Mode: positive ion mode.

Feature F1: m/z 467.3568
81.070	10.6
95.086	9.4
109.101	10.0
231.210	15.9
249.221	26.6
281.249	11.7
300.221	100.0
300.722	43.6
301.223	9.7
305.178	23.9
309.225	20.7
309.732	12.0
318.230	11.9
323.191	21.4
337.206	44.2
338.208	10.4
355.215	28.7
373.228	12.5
Low-mass fragments fit 109.101 C8H13+, 81.070 C6H9+. Elutes at 14.7 min.

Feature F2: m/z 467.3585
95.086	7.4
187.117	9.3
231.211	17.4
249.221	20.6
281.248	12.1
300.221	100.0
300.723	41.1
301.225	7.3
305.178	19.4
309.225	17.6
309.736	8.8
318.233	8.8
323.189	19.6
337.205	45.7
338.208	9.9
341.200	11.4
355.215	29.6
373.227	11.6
Low-mass fragments fit 95.086 C7H11+. Elutes at 14.7 min.

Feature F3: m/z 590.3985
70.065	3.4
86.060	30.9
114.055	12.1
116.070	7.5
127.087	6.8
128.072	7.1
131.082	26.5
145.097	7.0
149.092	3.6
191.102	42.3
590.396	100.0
Low-mass fragments fit 149.092 C5H13N2O3+, 145.097 C6H13N2O2+, 131.082 C5H11N2O2+, 127.087 C6H11N2O+, 116.070 C5H10NO2+, 114.055 C5H8NO2+, 86.060 C4H8NO+, 70.065 C4H8N+. Elutes at 14.7 min.

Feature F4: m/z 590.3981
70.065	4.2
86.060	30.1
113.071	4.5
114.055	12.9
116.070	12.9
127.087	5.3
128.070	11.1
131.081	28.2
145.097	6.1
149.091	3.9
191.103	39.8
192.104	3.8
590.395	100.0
Low-mass fragments fit 145.097 C6H13N2O2+, 131.081 C5H11N2O2+, 128.070 C6H10NO2+, 127.087 C6H11N2O+, 116.070 C5H10NO2+, 114.055 C5H8NO2+, 113.071 C5H9N2O+, 86.060 C4H8NO+, 70.065 C4H8N+. Elutes at 14.7 min.

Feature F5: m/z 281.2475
79.054	23.8 [C6H7+]
81.070	89.1 [C6H9+]
83.086	39.4 [C6H11+]
91.054	30.4 [C7H7+]
93.070	34.7 [C7H9+]
95.086	87.6 [C7H11+]
97.101	35.1 [C7H13+]
105.070	25.0 [C8H9+]
107.085	24.0 [C8H11+]
109.101	50.8 [C8H13+]
119.086	33.6 [C9H11+]
121.101	29.2 [C9H13+]
123.117	25.6 [C9H15+]
133.101	29.4 [C10H13+]
135.117	24.1 [C10H15+]
147.117	22.2 [C11H15+]
231.210	100.0 [C17H27+ (CH6O2 lost)]
249.221	91.3 [C17H29O+ (CH4O lost)]
A weak lead: FA 17:2 methyl ester, C18H32O2, [M+H]+. (p = 0.52). Elutes at 14.8 min.

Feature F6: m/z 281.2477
79.054	24.2 [C6H7+]
81.070	86.1 [C6H9+]
83.086	35.0 [C6H11+]
91.055	31.9 [C7H7+]
93.070	40.3 [C7H9+]
95.086	100.0 [C7H11+]
97.101	31.7 [C7H13+]
105.070	26.9 [C8H9+]
107.085	24.6 [C8H11+]
109.101	57.0 [C8H13+]
119.086	25.8 [C9H11+]
121.102	23.9 [C9H13+]
133.101	34.9 [C10H13+]
135.116	20.8 [C10H15+]
147.116	19.7 [C11H15+]
149.132	21.2 [C11H17+]
231.211	76.9 [C17H27+ (CH6O2 lost)]
249.221	67.9 [C17H29O+ (CH4O lost)]
A weak lead: FA 17:2 methyl ester, C18H32O2, [M+H]+. (p = 0.52). Elutes at 14.9 min.

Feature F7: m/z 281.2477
67.055	22.0 [C5H7+]
69.070	21.3 [C5H9+]
79.054	26.9 [C6H7+]
81.070	95.1 [C6H9+]
83.086	40.2 [C6H11+]
91.054	30.3 [C7H7+]
93.070	39.4 [C7H9+]
95.085	100.0 [C7H11+]
97.101	39.7 [C7H13+]
105.070	22.5 [C8H9+]
107.085	29.5 [C8H11+]
109.101	48.9 [C8H13+]
119.085	27.7 [C9H11+]
121.101	24.7 [C9H13+]
133.101	33.6 [C10H13+]
147.116	21.9 [C11H15+]
231.210	79.8 [C17H27+ (CH6O2 lost)]
249.221	68.7 [C17H29O+ (CH4O lost)]
A weak lead: FA 17:2 methyl ester, C18H32O2, [M+H]+. (p = 0.52). Elutes at 14.9 min.

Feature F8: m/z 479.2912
79.054	15.7 [C6H7+]
81.069	8.6 [C6H9+]
105.070	9.4 [C8H9+]
107.049	24.6 [C7H7O+]
109.102	10.8 [C8H13+]
121.101	17.7 [C9H13+]
139.087	10.1 [C7H11N2O+]
140.070	12.5 [C7H10NO2+]
157.099	7.9
165.066	15.2 [C8H9N2O2+]
166.050	14.5 [C8H8NO3+]
183.077	16.9 [C8H11N2O3+]
185.998	12.5
223.205	16.9 [C15H27O+]
241.217	9.6 [C15H29O2+]
281.189	7.0 [C20H25O+]
477.274	45.6
479.290	100.0 [precursor]
C29H39N2O4+; most likely C29H38N2O4 as [M+H]+. No structure assigned. (p = 0.96). Elutes at 14.9 min.
Structure candidates for C29H38N2O4 [M+H]+, most likely first: Ikarugamycin, CCC1C(C)CC2C1C=CC1C3CC=CC(=O)NCCCC4NC(=O)C(=C(O)C=CC3CC12)C4=O, p=46%; pactamide C, CCC1CC2CC3C=CC=CC(=O)NCCCC4NC(=O)C(=C4O)C(=O)C=CC=CCC3C2C1C, p=9%; something else, p=45%

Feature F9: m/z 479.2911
79.055	11.0 [C6H7+]
93.070	7.4 [C7H9+]
105.070	6.6 [C8H9+]
107.049	16.6 [C7H7O+]
109.101	11.4 [C8H13+]
121.101	14.8 [C9H13+]
139.086	9.3 [C7H11N2O+]
140.071	13.1 [C7H10NO2+]
165.066	12.9 [C8H9N2O2+]
166.051	10.0
183.077	17.0 [C8H11N2O3+]
184.060	6.8 [C8H10NO4+]
185.998	14.3
238.141	6.3
239.144	6.4 [C17H19O+]
461.282	6.5 [C29H37N2O3+ (H2O lost)]
477.274	26.6
479.289	100.0 [precursor]
C29H39N2O4+; most likely C29H38N2O4 as [M+H]+. No structure assigned. (p = 0.96). Elutes at 15.0 min.
Structure candidates for C29H38N2O4 [M+H]+, most likely first: Ikarugamycin, CCC1C(C)CC2C1C=CC1C3CC=CC(=O)NCCCC4NC(=O)C(=C(O)C=CC3CC12)C4=O, p=46%; pactamide C, CCC1CC2CC3C=CC=CC(=O)NCCCC4NC(=O)C(=C4O)C(=O)C=CC=CCC3C2C1C, p=9%; something else, p=45%

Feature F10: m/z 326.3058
81.070	5.2 [C6H9+]
83.085	6.9 [C6H11+]
95.086	9.7 [C7H11+]
97.102	5.2 [C7H13+]
186.222	5.8 [C12H28N+]
309.279	14.0 [C20H37O2+ (NH3 lost)]
326.305	100.0 [precursor]
Likely the lipid NAE 18:1 (C20H39NO2, [M+H]+). (p = 0.89). Elutes at 15.0 min.

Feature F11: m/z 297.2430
81.070	20.5 [C6H9+]
83.085	7.7 [C6H11+]
93.070	15.3 [C7H9+]
95.086	26.6 [C7H11+]
107.086	11.5 [C8H11+]
109.102	20.0 [C8H13+]
111.081	17.9 [C7H11O+]
121.102	9.7 [C9H13+]
123.117	8.7 [C9H15+]
125.095	6.7 [C8H13O+]
135.118	8.6 [C10H15+]
139.113	7.4 [C9H15O+]
181.121	6.8
237.221	11.0 [C16H29O+ (C2H4O2 lost)]
247.206	9.1 [C17H27O+ (CH6O2 lost)]
251.202	8.0
265.216	100.0 [C17H29O2+ (CH4O lost)]
266.219	17.4
A weak lead: FA 17:2;O methyl ester, C18H32O3, [M+H]+. (p = 0.76). Elutes at 15.1 min.

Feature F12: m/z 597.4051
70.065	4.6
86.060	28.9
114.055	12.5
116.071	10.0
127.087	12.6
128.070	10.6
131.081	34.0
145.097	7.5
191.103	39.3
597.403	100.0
Low-mass fragments fit 145.097 C6H13N2O2+, 131.081 C5H11N2O2+, 127.087 C6H11N2O+, 116.071 C5H10NO2+, 114.055 C5H8NO2+, 86.060 C4H8NO+, 70.065 C4H8N+. Elutes at 15.1 min.

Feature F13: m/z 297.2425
69.070	12.1 [C5H9+]
79.054	14.2 [C6H7+]
81.070	20.7 [C6H9+]
83.049	11.5 [C5H7O+]
83.086	7.6 [C6H11+]
93.070	25.2 [C7H9+]
95.086	23.4 [C7H11+]
97.065	8.7 [C6H9O+]
107.086	13.1 [C8H11+]
109.101	11.9 [C8H13+]
121.101	14.0 [C9H13+]
135.117	11.4 [C10H15+]
139.112	40.5 [C9H15O+]
219.210	11.6 [C16H27+ (C2H6O3 lost)]
237.221	8.2 [C16H29O+ (C2H4O2 lost)]
247.205	16.0 [C17H27O+ (CH6O2 lost)]
265.216	100.0 [C17H29O2+ (CH4O lost)]
266.219	18.3
A weak lead: FA 17:2;O methyl ester, C18H32O3, [M+H]+. (p = 0.77). Elutes at 15.1 min.

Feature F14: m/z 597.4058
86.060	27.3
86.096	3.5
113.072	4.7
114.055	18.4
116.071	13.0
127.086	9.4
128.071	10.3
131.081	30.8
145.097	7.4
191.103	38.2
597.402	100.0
Low-mass fragments fit 145.097 C6H13N2O2+, 131.081 C5H11N2O2+, 128.071 C6H10NO2+, 127.086 C6H11N2O+, 116.071 C5H10NO2+, 114.055 C5H8NO2+, 86.096 C5H12N+, 86.060 C4H8NO+. Elutes at 15.1 min.

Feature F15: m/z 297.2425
69.070	11.6 [C5H9+]
79.054	12.4 [C6H7+]
81.070	15.9 [C6H9+]
83.049	10.5 [C5H7O+]
93.070	23.9 [C7H9+]
95.086	22.0 [C7H11+]
97.065	8.0 [C6H9O+]
107.085	13.9 [C8H11+]
109.101	10.0 [C8H13+]
121.101	14.7 [C9H13+]
123.117	7.5 [C9H15+]
135.117	11.6 [C10H15+]
139.112	41.8 [C9H15O+]
219.210	13.1 [C16H27+ (C2H6O3 lost)]
237.220	8.2 [C16H29O+ (C2H4O2 lost)]
247.205	15.2 [C17H27O+ (CH6O2 lost)]
265.216	100.0 [C17H29O2+ (CH4O lost)]
266.219	19.0
A weak lead: FA 17:2;O methyl ester, C18H32O3, [M+H]+. (p = 0.77). Elutes at 15.2 min.

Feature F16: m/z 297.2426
69.070	11.5 [C5H9+]
79.054	12.4 [C6H7+]
81.070	16.3 [C6H9+]
83.049	9.6 [C5H7O+]
93.070	23.2 [C7H9+]
95.086	21.9 [C7H11+]
97.065	6.6 [C6H9O+]
107.086	12.4 [C8H11+]
109.101	10.1 [C8H13+]
121.101	14.4 [C9H13+]
135.117	11.1 [C10H15+]
139.112	42.8 [C9H15O+]
219.211	14.2 [C16H27+ (C2H6O3 lost)]
229.195	7.2 [C17H25+ (CH8O3 lost)]
237.221	8.1 [C16H29O+ (C2H4O2 lost)]
247.205	15.7 [C17H27O+ (CH6O2 lost)]
265.216	100.0 [C17H29O2+ (CH4O lost)]
266.220	18.4
A weak lead: FA 17:2;O methyl ester, C18H32O3, [M+H]+. (p = 0.77). Elutes at 15.2 min.

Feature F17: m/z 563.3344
245.151	21.4 [C14H22NaO2+]
265.217	4.0 [C17H29O2+]
297.244	4.2
563.333	100.0 [precursor]
C33H48NaO6+; most likely C33H48O6 as [M+Na]+. No structure assigned. This scan alone may not settle the call. (p = 0.88). Elutes at 15.3 min.
Structure candidates for C33H48O6 [M+Na]+, most likely first: Leptomycin, CCC(C=CC1OC(=O)C=CC1C)=CC(C)CC=CC(C)=CC(C)C(=O)C(C)C(O)C(C)CC(C)=CC(=O)O, p=20%; something else, p=80%

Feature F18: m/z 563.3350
245.151	19.7 [C14H22NaO2+]
265.216	3.8 [C17H29O2+]
268.263	4.0
297.242	4.3 [C18H33O3+]
563.333	100.0 [precursor]
C33H48NaO6+; most likely C33H48O6 as [M+Na]+. No structure assigned. This scan alone may not settle the call. (p = 0.86). Elutes at 15.3 min.
Structure candidates for C33H48O6 [M+Na]+, most likely first: Leptomycin, CCC(C=CC1OC(=O)C=CC1C)=CC(C)CC=CC(C)=CC(C)C(=O)C(C)C(O)C(C)CC(C)=CC(=O)O, p=20%; something else, p=80%

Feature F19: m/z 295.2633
79.054	32.7 [C6H7+]
81.070	84.8 [C6H9+]
83.086	46.4 [C6H11+]
91.055	35.6 [C7H7+]
93.070	45.3 [C7H9+]
95.086	100.0 [C7H11+]
97.101	44.1 [C7H13+]
105.070	31.2 [C8H9+]
107.086	28.9 [C8H11+]
109.101	50.9 [C8H13+]
119.085	31.8 [C9H11+]
121.102	32.1 [C9H13+]
133.101	30.3 [C10H13+]
135.117	26.7 [C10H15+]
139.112	30.8 [C9H15O+]
245.226	72.5 [C18H29+ (CH6O2 lost)]
263.237	72.7 [C18H31O+ (CH4O lost)]
265.216	41.4 [C17H29O2+ (C2H6 lost)]
C19H35O2+; most likely C19H34O2 as [M+H]+. No structure assigned. Likely class: Fatty Acyls. (p = 0.82). Elutes at 15.3 min.

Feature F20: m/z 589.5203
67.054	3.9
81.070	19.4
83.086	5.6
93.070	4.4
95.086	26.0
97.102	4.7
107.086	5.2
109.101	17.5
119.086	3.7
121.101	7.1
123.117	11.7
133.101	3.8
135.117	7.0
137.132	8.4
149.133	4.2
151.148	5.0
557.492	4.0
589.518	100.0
Ranked ion formulas (unconfirmed): C38H69O4+ 0.71. If C38H69O4+: assigned ions: 557.492 C37H65O3+, 151.148 C11H19+, 149.133 C11H17+, 137.132 C10H17+, 135.117 C10H15+, 133.101 C10H13+, 123.117 C9H15+, 121.101 C9H13+, 119.086 C9H11+, 109.101 C8H13+, 107.086 C8H11+, 97.102 C7H13+, 95.086 C7H11+, 93.070 C7H9+, 83.086 C6H11+, 81.070 C6H9+, 67.054 C5H7+. Elutes at 15.4 min.

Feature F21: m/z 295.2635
69.070	22.0 [C5H9+]
79.054	28.3 [C6H7+]
81.070	90.2 [C6H9+]
83.086	43.1 [C6H11+]
91.054	32.0 [C7H7+]
93.070	41.2 [C7H9+]
95.085	100.0 [C7H11+]
97.101	42.2 [C7H13+]
105.070	26.9 [C8H9+]
107.086	30.2 [C8H11+]
109.101	58.9 [C8H13+]
119.085	34.5 [C9H11+]
121.101	26.1 [C9H13+]
123.116	24.8 [C9H15+]
133.101	37.1 [C10H13+]
147.117	22.7 [C11H15+]
245.225	79.6
263.236	88.8 [C18H31O+ (CH4O lost)]
C19H35O2+; most likely C19H34O2 as [M+H]+. No structure assigned. (p = 0.83). Elutes at 15.4 min.

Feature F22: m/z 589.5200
67.055	3.5 [C5H7+]
81.070	16.5 [C6H9+]
83.086	5.3 [C6H11+]
93.070	3.7 [C7H9+]
95.086	22.4 [C7H11+]
97.101	5.1 [C7H13+]
107.085	4.4 [C8H11+]
109.101	14.7 [C8H13+]
119.085	3.7 [C9H11+]
121.101	5.6 [C9H13+]
123.117	10.0 [C9H15+]
135.116	5.0 [C10H15+]
137.132	7.7 [C10H17+]
149.132	3.7 [C11H17+]
151.148	3.9 [C11H19+]
321.278	3.6 [C21H37O2+]
557.493	4.3 [C37H65O3+ (CH4O lost)]
589.517	100.0 [precursor]
Tentative composition C38H69O4+. This ion alone may not settle the call. (p = 0.71). Elutes at 15.4 min.

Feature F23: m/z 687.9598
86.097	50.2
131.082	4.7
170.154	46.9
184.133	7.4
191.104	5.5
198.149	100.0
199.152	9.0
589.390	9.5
Low-mass fragments fit 170.154 C10H20NO+, 86.097 C5H12N+. Elutes at 15.5 min.

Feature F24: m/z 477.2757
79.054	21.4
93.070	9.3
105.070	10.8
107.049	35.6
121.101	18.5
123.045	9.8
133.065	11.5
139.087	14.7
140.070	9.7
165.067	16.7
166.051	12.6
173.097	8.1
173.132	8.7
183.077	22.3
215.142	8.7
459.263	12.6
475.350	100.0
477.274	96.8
Low-mass fragments fit 173.132 C13H17+, 139.087 C7H11N2O+, 123.045 C7H7O2+, 121.101 C9H13+, 107.049 C7H7O+, 105.070 C8H9+, 93.070 C7H9+, 79.054 C6H7+. Elutes at 15.6 min.

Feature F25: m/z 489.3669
138.053	2.6 [C5H9NNaO2+]
140.067	3.1 [C5H11NNaO2+]
224.126	5.1 [C10H19NNaO3+]
238.141	5.6 [C11H21NNaO3+]
376.284	3.9
390.296	5.1
487.352	11.0
489.366	100.0 [precursor]
C27H50N2NaO4+; most likely C27H50N2O4 as [M+Na]+. No structure assigned. This scan alone may not settle the call. (p = 0.91). Elutes at 15.7 min.

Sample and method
Sample origin: Pseudoalteromonas
Mass spectrometer: impact II
Preparation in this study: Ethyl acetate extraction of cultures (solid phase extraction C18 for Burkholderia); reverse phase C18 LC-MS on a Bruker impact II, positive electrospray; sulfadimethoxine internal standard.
Extract: fresh (wet) material
Material: bacterial culture from coral isolate
Keywords: microbeMAAST, Burkholderia, Virbrio
MassIVE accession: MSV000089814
